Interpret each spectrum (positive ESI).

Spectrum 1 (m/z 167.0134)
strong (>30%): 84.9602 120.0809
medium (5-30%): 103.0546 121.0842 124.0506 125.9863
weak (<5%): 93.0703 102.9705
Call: Probably not a sample metabolite as such: calcium adduct ion, CaC5H7N2O2+. This scan alone may not settle the call. Estimated probability 0.83. Observed at 2.6 min.

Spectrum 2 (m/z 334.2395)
strong (>30%): 334.2373 [C20H32NO3+ (precursor)]
medium (5-30%): 67.0549 [C5H7+] 70.0658 [C4H8N+] 79.0547 [C6H7+] 81.0704 [C6H9+] 84.0813 [C5H10N+] 91.0547 [C7H7+] 93.0703 [C7H9+] 95.0859 [C7H11+] 105.0702 [C8H9+] 108.0811 [C7H10N+] 114.1279 [C7H16N+] 126.1277 [C8H16N+] 151.0993 [C9H13NO+•] 185.0959
weak (<5%): 55.0550 [C4H7+] 86.0969 [C5H12N+] 107.0858 [C8H11+] 117.0701 [C9H9+] 119.0856 [C9H11+] 131.0854 [C10H11+] 203.1070 [C13H15O2+]
Call: Best ion formula, uncertain: C20H32NO3+. Estimated probability 0.74. Observed at 2.5 min.

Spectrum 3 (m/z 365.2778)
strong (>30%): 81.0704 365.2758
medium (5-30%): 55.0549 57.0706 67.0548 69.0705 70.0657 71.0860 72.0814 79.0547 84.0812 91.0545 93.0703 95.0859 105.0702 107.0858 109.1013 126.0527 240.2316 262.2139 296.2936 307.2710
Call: Fragments with one fitting formula: 109.1013 C8H13+, 107.0858 C8H11+, 105.0702 C8H9+, 95.0859 C7H11+, 93.0703 C7H9+, 91.0545 C7H7+, 84.0812 C5H10N+, 81.0704 C6H9+, 79.0547 C6H7+, 72.0814 C4H10N+, 71.0860 C5H11+, 70.0657 C4H8N+, 69.0705 C5H9+, 67.0548 C5H7+, 57.0706 C4H9+, 55.0549 C4H7+. Observed at 2.7 min.

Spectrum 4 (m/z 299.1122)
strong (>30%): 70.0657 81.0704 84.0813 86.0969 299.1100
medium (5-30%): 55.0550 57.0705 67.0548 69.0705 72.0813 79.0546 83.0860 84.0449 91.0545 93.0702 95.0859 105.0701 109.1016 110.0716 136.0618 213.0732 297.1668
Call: Fragments with one fitting formula: 110.0716 C5H8N3+, 109.1016 C8H13+, 105.0701 C8H9+, 95.0859 C7H11+, 93.0702 C7H9+, 91.0545 C7H7+, 86.0969 C5H12N+, 84.0813 C5H10N+, 84.0449 C4H6NO+, 83.0860 C6H11+, 81.0704 C6H9+, 79.0546 C6H7+, 72.0813 C4H10N+, 70.0657 C4H8N+, 69.0705 C5H9+, 67.0548 C5H7+, 57.0705 C4H9+, 55.0550 C4H7+. Observed at 2.4 min.

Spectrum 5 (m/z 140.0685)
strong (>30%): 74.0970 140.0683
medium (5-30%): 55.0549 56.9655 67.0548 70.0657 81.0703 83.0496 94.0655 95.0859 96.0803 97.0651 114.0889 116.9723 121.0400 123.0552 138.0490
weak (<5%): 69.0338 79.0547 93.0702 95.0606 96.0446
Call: Best ion formula, uncertain: C5H11NNaO2+. The call may need more than this one scan. Observed at 2.7 min.

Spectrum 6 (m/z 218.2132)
strong (>30%): 218.2113 [C12H28NO2+ (precursor)]
medium (5-30%): 57.0706 [C4H9+] 70.0657 [C4H8N+] 88.0761 [C4H10NO+] 106.0866 [C4H12NO2+] 200.2012 [C12H26NO+]
weak (<5%): 55.0549 [C4H7+] 67.0548 [C5H7+] 69.0705 [C5H9+] 71.0862 [C5H11+] 72.0813 [C4H10N+] 79.0548 [C6H7+] 81.0703 [C6H9+] 84.0813 [C5H10N+] 86.0969 [C5H12N+] 91.0545 93.0704 [C7H9+] 95.0860 [C7H11+] 102.0917 [C5H12NO+] 105.0702 133.1008 154.9421
Call: Best ion formula, uncertain: C12H28NO2+. Estimated probability 0.80. Observed at 2.4 min.

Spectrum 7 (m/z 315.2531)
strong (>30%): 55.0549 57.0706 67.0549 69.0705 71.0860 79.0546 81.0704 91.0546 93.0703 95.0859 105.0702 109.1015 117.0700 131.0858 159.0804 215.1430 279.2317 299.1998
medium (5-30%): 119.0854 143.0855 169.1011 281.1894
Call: Mass differences fit 2 H2O to 279.2317. Fragments with one fitting formula: 109.1015 C8H13+, 105.0702 C8H9+, 95.0859 C7H11+, 93.0703 C7H9+, 91.0546 C7H7+, 81.0704 C6H9+, 79.0546 C6H7+, 71.0860 C5H11+, 69.0705 C5H9+, 67.0549 C5H7+, 57.0706 C4H9+, 55.0549 C4H7+. Observed at 2.8 min.

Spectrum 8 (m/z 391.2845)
strong (>30%): 145.1011 [C11H13+] 149.0233 [C8H5O3+] 309.2570 [C23H33+] 355.2627 [C24H35O2+] 373.2733 [C24H37O3+]
medium (5-30%): 67.0549 [C5H7+] 71.0862 [C5H11+] 81.0704 [C6H9+] 85.0289 [C4H5O2+] 91.0546 [C7H7+] 93.0702 [C7H9+] 95.0858 [C7H11+] 105.0702 [C8H9+] 109.1014 [C8H13+] 119.0856 [C9H11+] 133.1011 [C10H13+] 149.1323 [C11H17+] 159.1168 [C12H15+] 199.1482 [C15H19+] 310.2600 337.2524 [C24H33O+] 356.2659
Call: [M+H]+ of C24H38O4; probably 12-Ketolithocholic acid, CC(CCC(=O)O)C1CCC2C3CCC4CC(O)CCC4(C)C3CC(=O)C12C or a near isomer. Estimated probability 0.74. Observed at 2.8 min.
Chance of each structure for C24H38O4 [M+H]+: 12-Ketolithocholic acid, CC(CCC(=O)O)C1CCC2C3CCC4CC(O)CCC4(C)C3CC(=O)C12C, p=28%; 3beta-Hydroxy-11-oxo-5beta-cholan-24-oic Acid, CC(CCC(=O)O)C1CCC2C3CCC4CC(O)CCC4(C)C3C(=O)CC12C, p=12%; 3alpha,7beta-Dihydroxy-5beta-chol-22-en-24-oic Acid, CC(C=CC(=O)O)C1CCC2C3C(O)CC4CC(O)CCC4(C)C3CCC12C, p=6%; 7beta-Hydroxy-12-oxo-5beta-cholan-24-oic Acid, CC(CCC(=O)O)C1CCC2C3C(O)CC4CCCCC4(C)C3CC(=O)C12C, p=5%; something else, p=49%

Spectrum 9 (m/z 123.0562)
strong (>30%): 123.0554 [C6H7N2O+ (precursor)]
medium (5-30%): 80.0500 [C5H6N+] 96.0447 [C5H6NO+]
weak (<5%): 78.0343 [C5H4N+] 81.0535 95.0495 100.0247 105.0703 106.0290 [C6H4NO+]
Call: [M+H]+ of C6H6N2O; probably Nicotinamide, NC(=O)c1cccnc1 or a near isomer. Estimated probability 0.84. Observed at 2.2 min.
Chance of each structure for C6H6N2O [M+H]+: Nicotinamide, NC(=O)c1cccnc1, p=48%; something else, p=52%

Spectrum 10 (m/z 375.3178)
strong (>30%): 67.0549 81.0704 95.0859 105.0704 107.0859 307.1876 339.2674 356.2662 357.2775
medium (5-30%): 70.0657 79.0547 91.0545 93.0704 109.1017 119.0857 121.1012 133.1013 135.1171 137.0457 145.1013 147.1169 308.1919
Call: Fragments with one fitting formula: 147.1169 C11H15+, 145.1013 C11H13+, 135.1171 C10H15+, 133.1013 C10H13+, 121.1012 C9H13+, 119.0857 C9H11+, 109.1017 C8H13+, 107.0859 C8H11+, 105.0704 C8H9+, 95.0859 C7H11+, 93.0704 C7H9+, 91.0545 C7H7+, 81.0704 C6H9+, 79.0547 C6H7+, 70.0657 C4H8N+, 67.0549 C5H7+. Observed at 2.8 min.

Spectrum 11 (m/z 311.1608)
strong (>30%): 70.0657 [C4H8N+] 72.0814 [C4H10N+] 84.0813 [C5H10N+] 311.1599 [C15H23N2O5+ (precursor)]
medium (5-30%): 55.0550 [C4H7+] 56.0502 [C3H6N+] 57.0707 [C4H9+] 60.0451 [C2H6NO+] 67.0549 [C5H7+] 69.0704 [C5H9+] 81.0704 [C6H9+] 84.0449 [C4H6NO+] 86.0969 [C5H12N+] 91.0547 [C7H7+] 95.0859 [C7H11+] 110.0715 120.0808 [C8H10N+] 121.0286 [C7H5O2+] 129.1023 [C6H13N2O+] 130.0865 [C6H12NO2+] 140.0706 [C7H10NO2+] 274.0926
Call: Best ion formula, uncertain: C15H23N2O5+. The call may need more than this one scan. Estimated probability 0.63. Observed at 1.9 min.

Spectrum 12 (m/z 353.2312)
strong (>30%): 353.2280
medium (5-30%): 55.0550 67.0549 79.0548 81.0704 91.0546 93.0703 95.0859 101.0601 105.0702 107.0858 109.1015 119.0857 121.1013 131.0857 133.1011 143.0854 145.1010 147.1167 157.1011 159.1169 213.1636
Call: Fragments with one fitting formula: 159.1169 C12H15+, 157.1011 C12H13+, 147.1167 C11H15+, 145.1010 C11H13+, 143.0854 C11H11+, 133.1011 C10H13+, 131.0857 C10H11+, 121.1013 C9H13+, 119.0857 C9H11+, 109.1015 C8H13+, 107.0858 C8H11+, 105.0702 C8H9+, 101.0601 C5H9O2+, 95.0859 C7H11+, 93.0703 C7H9+, 91.0546 C7H7+, 81.0704 C6H9+, 79.0548 C6H7+, 67.0549 C5H7+, 55.0550 C4H7+. Observed at 2.7 min.

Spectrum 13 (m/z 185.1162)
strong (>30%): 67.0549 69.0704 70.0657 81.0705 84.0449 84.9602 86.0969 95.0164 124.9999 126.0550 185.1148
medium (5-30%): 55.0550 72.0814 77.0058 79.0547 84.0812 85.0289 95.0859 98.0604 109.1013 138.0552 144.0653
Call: Fragments with one fitting formula: 109.1013 C8H13+, 95.0859 C7H11+, 85.0289 C4H5O2+, 81.0705 C6H9+, 79.0547 C6H7+, 69.0704 C5H9+, 67.0549 C5H7+, 55.0550 C4H7+. Observed at 2.4 min.

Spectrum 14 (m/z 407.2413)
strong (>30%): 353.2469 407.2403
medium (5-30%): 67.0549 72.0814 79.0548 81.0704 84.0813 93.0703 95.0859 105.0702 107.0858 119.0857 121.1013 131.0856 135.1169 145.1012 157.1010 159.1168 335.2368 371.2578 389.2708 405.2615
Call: Fragments with one fitting formula: 159.1168 C12H15+, 157.1010 C12H13+, 145.1012 C11H13+, 135.1169 C10H15+, 131.0856 C10H11+, 121.1013 C9H13+, 119.0857 C9H11+, 107.0858 C8H11+, 105.0702 C8H9+, 95.0859 C7H11+, 93.0703 C7H9+, 84.0813 C5H10N+, 81.0704 C6H9+, 79.0548 C6H7+, 72.0814 C4H10N+, 67.0549 C5H7+. Observed at 2.7 min.

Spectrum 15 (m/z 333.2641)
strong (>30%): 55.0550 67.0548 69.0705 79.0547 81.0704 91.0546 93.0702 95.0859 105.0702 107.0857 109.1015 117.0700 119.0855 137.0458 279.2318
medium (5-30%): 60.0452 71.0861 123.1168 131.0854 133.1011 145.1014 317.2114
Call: Mass differences fit 3 H2O to 279.2318. Fragments with one fitting formula: 133.1011 C10H13+, 131.0854 C10H11+, 123.1168 C9H15+, 119.0855 C9H11+, 117.0700 C9H9+, 109.1015 C8H13+, 107.0857 C8H11+, 105.0702 C8H9+, 95.0859 C7H11+, 93.0702 C7H9+, 91.0546 C7H7+, 81.0704 C6H9+, 79.0547 C6H7+, 71.0861 C5H11+, 69.0705 C5H9+, 67.0548 C5H7+, 60.0452 C2H6NO+, 55.0550 C4H7+. Observed at 2.6 min.

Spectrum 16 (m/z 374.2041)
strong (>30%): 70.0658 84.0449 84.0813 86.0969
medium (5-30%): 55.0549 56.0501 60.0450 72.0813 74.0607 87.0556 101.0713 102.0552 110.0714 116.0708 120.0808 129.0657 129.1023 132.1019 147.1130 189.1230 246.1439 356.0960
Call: Fragments with one fitting formula: 147.1130 C6H15N2O2+, 129.0657 C5H9N2O2+, 120.0808 C8H10N+, 116.0708 C5H10NO2+, 110.0714 C5H8N3+, 102.0552 C4H8NO2+, 101.0713 C4H9N2O+, 87.0556 C3H7N2O+, 86.0969 C5H12N+, 84.0813 C5H10N+, 84.0449 C4H6NO+, 74.0607 C3H8NO+, 72.0813 C4H10N+, 70.0658 C4H8N+, 60.0450 C2H6NO+, 56.0501 C3H6N+, 55.0549 C4H7+. Ranked ion formulas (unconfirmed): C15H28N5O6+ 0.31. Observed at 1.9 min.

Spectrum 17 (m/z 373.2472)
strong (>30%): 70.0657 [C4H8N+] 86.0969 [C5H12N+]
medium (5-30%): 72.0814 [C4H10N+] 84.0449 [C4H6NO+] 84.0813 [C5H10N+] 102.0553 [C4H8NO2+] 110.0715 [C5H8N3+] 120.0809 [C8H10N+] 129.1022 [C6H13N2O+] 132.1020 [C6H14NO2+] 197.1286 [C10H17N2O2+] 215.1389 [C10H19N2O3+] 243.1335 [C11H19N2O4+]
weak (<5%): 56.0502 [C3H6N+] 69.0705 [C5H9+] 87.1001 242.1498 [C11H20N3O3+]
Call: [M+H]+ of C17H32N4O5; a weak lead is Gln-Leu-Ile, CCC(C)C(NC(=O)C(CC(C)C)NC(=O)C(N)CCC(N)=O)C(=O)O or something close to it. Estimated probability 0.51. Observed at 2.3 min.

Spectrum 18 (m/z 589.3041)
strong (>30%): 70.0657 [C4H8N+] 72.0814 [C4H10N+] 84.0812 [C5H10N+] 86.0969 [C5H12N+] 129.1023 [C6H13N2O+] 299.1384 [C17H19N2O3+] 333.1832 [C18H25N2O4+] 346.1909 [C22H24N3O+] 464.2173 [C26H30N3O5+] 465.2226 466.2321 589.3014 [C33H41N4O6+ (precursor)]
medium (5-30%): 56.0502 [C3H6N+] 84.0449 [C4H6NO+] 104.1073 [C5H14NO+] 110.0715 [C5H8N3+] 120.0808 [C8H10N+] 318.1601 [C20H20N3O+] 343.1650 [C19H23N2O4+] 347.1938 348.2062 [C22H26N3O+] 406.2121 [C24H28N3O3+]
Call: Ion C33H41N4O6+, likely [M+H]+ of C33H40N4O6; structure open. This scan alone may not settle the call. Estimated probability 0.75. Observed at 2.6 min.

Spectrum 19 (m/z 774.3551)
strong (>30%): 70.0657 [C4H8N+] 86.0969 [C5H12N+] 88.0397 [C3H6NO2+]
medium (5-30%): 56.0502 [C3H6N+] 69.0705 [C5H9+] 70.0293 [C3H4NO+] 72.0813 [C4H10N+] 84.0449 [C4H6NO+] 84.0813 [C5H10N+] 110.0715 [C5H8N3+] 120.0809 [C8H10N+] 129.1023 [C6H13N2O+] 130.0499 [C5H8NO3+] 158.0447 [C6H8NO4+] 185.0557 [C7H9N2O4+] 203.0662 [C7H11N2O5+] 231.0609 [C8H11N2O6+] 273.0713 388.0982 473.1877 501.1826 572.2196
Call: Best ion formula, uncertain: C32H52N7O15+. This scan alone may not settle the call. Estimated probability 0.73. Observed at 2.4 min.

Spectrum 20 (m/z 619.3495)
strong (>30%): 70.0658 [C4H8N+] 86.0969 [C5H12N+]
medium (5-30%): 56.0502 [C3H6N+] 72.0814 [C4H10N+] 84.0449 [C4H6NO+] 84.0813 [C5H10N+] 102.0553 [C4H8NO2+] 110.0715 [C5H8N3+] 120.0809 [C8H10N+] 129.1023 [C6H13N2O+] 136.0758 [C8H10NO+] 167.0814 [C8H11N2O2+] 185.0920 [C8H13N2O3+]
weak (<5%): 71.0690 74.0606 [C3H8NO+] 116.0709 [C5H10NO2+] 619.3472 [C30H47N6O8+ (precursor)]
Call: Best ion formula, uncertain: C30H47N6O8+. Estimated probability 0.75. Observed at 2.4 min.

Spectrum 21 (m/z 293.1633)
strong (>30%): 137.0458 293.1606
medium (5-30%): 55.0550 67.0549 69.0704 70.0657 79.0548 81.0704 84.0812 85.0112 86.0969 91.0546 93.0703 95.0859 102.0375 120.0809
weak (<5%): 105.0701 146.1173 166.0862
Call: Fragments with one fitting formula: 120.0809 C8H10N+, 95.0859 C7H11+, 93.0703 C7H9+, 91.0546 C7H7+, 86.0969 C5H12N+, 84.0812 C5H10N+, 81.0704 C6H9+, 79.0548 C6H7+, 70.0657 C4H8N+, 69.0704 C5H9+, 67.0549 C5H7+, 55.0550 C4H7+. Observed at 2.4 min.

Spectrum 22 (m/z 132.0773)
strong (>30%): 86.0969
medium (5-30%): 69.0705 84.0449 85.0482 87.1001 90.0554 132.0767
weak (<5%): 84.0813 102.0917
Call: The ion is C4H10N3O2+. Much of the strong signal is not assigned to this ion. Observed at 2.0 min.

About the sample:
Instrument: Q Exactive Plus
Sample: run type: pooled QC; method: C8 reverse phase, positive mode ddMS2, Q Exactive Plus
Dataset: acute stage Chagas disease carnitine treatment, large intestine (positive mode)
